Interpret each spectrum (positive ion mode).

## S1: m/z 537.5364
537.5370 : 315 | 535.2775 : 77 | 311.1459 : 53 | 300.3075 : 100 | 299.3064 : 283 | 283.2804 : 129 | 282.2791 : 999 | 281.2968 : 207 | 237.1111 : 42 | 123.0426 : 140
Ion C34H69N2O2+, likely [M+H]+ of C34H68N2O2; structure open. This scan alone may not settle the call. Estimated probability 0.83. tR 8.2 min.
Chance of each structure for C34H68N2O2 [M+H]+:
- N-[2-(hexadecanoylamino)ethyl]hexadecanamide, CCCCCCCCCCCCCCCC(=O)NCCNC(=O)CCCCCCCCCCCCCCC, p=16%
- 2-hexyl-N-[2-(2-hexyldecanoylamino)ethyl]decanamide, CCCCCCCCC(CCCCCC)C(=O)NCCNC(=O)C(CCCCCC)CCCCCCCC, p=5%
- something else, p=79%
Annotated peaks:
- 537.5370 = C34H69N2O2+ (precursor)
- 299.3064 = C18H39N2O+
- 282.2791 = C18H36NO+
- 281.2968 = C18H37N2+

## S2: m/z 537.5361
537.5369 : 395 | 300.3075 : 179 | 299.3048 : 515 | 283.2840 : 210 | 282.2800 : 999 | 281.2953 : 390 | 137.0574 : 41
Ion C34H69N2O2+, likely [M+H]+ of C34H68N2O2; structure open. This scan alone may not settle the call. Estimated probability 0.78. tR 8.2 min.
Chance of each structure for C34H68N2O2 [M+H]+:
- N-[2-(hexadecanoylamino)ethyl]hexadecanamide, CCCCCCCCCCCCCCCC(=O)NCCNC(=O)CCCCCCCCCCCCCCC, p=28%
- 2-hexyl-N-[2-(2-hexyldecanoylamino)ethyl]decanamide, CCCCCCCCC(CCCCCC)C(=O)NCCNC(=O)C(CCCCCC)CCCCCCCC, p=5%
- something else, p=67%
Annotated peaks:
- 537.5369 = C34H69N2O2+ (precursor)
- 299.3048 = C18H39N2O+
- 282.2800 = C18H36NO+
- 281.2953 = C18H37N2+

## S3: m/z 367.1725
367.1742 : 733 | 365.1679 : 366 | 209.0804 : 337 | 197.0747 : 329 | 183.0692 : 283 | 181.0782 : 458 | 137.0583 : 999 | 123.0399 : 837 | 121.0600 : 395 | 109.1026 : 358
Ion formula probably C17H28NaO7+. The call may need more than this one scan. Some main peaks are unassigned, so the spectrum may be mixed. tR 8.2 min.

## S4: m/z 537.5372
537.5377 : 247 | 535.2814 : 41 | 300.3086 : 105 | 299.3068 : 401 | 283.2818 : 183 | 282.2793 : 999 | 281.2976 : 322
Ion C34H69N2O2+, likely [M+H]+ of C34H68N2O2; structure open. This scan alone may not settle the call. Estimated probability 0.78. tR 8.2 min.
Chance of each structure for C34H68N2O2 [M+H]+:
- N-[2-(hexadecanoylamino)ethyl]hexadecanamide, CCCCCCCCCCCCCCCC(=O)NCCNC(=O)CCCCCCCCCCCCCCC, p=28%
- 2-hexyl-N-[2-(2-hexyldecanoylamino)ethyl]decanamide, CCCCCCCCC(CCCCCC)C(=O)NCCNC(=O)C(CCCCCC)CCCCCCCC, p=5%
- something else, p=67%
Annotated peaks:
- 537.5377 = C34H69N2O2+ (precursor)
- 299.3068 = C18H39N2O+
- 282.2793 = C18H36NO+

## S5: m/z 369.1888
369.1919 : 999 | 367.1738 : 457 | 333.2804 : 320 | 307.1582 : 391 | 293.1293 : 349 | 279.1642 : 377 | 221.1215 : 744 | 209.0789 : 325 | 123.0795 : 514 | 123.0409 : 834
Ion formula probably C19H29O7+. The call may need more than this one scan. Some main peaks are unassigned, so the spectrum may be mixed. tR 8.3 min.

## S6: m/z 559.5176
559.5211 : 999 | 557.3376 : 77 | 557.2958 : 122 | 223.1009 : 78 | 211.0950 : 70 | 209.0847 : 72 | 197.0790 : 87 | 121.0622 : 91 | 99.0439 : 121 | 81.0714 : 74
Ion formula probably C34H68N2NaO2+. Another ion of the same compound would help confirm this. tR 8.3 min.

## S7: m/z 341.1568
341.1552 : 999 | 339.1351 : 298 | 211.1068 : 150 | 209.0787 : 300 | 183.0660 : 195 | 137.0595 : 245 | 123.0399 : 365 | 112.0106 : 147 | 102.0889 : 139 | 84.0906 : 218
Ion formula probably C15H26NaO7+. The call may need more than this one scan. Some main peaks are unassigned, so the spectrum may be mixed. tR 8.3 min.

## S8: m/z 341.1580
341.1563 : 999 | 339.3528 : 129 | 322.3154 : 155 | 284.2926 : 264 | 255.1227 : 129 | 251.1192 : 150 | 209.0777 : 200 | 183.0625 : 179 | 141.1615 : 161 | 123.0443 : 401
Ion formula probably C15H26NaO7+. The call may need more than this one scan. tR 8.3 min.

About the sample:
Acquired on: maXis
Run type: blank
Method: maXis
Project: UCSF E lenta cultures of 30 isolates
Accession: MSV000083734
